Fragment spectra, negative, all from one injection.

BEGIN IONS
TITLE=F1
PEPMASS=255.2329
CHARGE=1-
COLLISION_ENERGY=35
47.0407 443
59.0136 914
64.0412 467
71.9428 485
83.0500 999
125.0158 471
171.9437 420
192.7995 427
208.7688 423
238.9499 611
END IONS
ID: A weak lead: FA 16:0, C16H32O2, [M-H]-. Much of the strong signal is not assigned to this ion. Retention time: 1.5 min.

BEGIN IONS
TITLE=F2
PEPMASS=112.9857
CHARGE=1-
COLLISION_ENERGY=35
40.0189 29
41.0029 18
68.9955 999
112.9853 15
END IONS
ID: Likely Trifluoroacetic acid, O=C(O)C(F)(F)F (C2HF3O2, [M-H]-). Class: Carboxylic acids and derivatives. Estimated probability 0.82. Retention time: 1.5 min.
Peak assignments: 68.9955 CF3- (loss of CO2); 112.9853 C2F3O2- (precursor)
Chance of each structure for C2HF3O2 [M-H]-: Trifluoroacetic acid, O=C(O)C(F)(F)F 82%; not listed 18%

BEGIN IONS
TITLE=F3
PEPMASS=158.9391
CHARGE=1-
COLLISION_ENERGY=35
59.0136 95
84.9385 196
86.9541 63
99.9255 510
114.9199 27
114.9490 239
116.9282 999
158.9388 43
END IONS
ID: Likely inorganic or metal-containing ion. Estimated probability 0.80. Retention time: 1.5 min.

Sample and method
Sample origin: Homo sapiens
Mass spectrometer: Thermo Orbitrap Fusion Lumos Tribrid
Preparation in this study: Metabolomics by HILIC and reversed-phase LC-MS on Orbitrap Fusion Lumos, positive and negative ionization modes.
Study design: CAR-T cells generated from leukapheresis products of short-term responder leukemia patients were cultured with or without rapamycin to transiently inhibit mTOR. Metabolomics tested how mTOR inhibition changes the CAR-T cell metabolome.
Material: CAR-T cells
Treatment: rapamycin (mTOR inhibitor)
Method: HILIC negative mode
Health: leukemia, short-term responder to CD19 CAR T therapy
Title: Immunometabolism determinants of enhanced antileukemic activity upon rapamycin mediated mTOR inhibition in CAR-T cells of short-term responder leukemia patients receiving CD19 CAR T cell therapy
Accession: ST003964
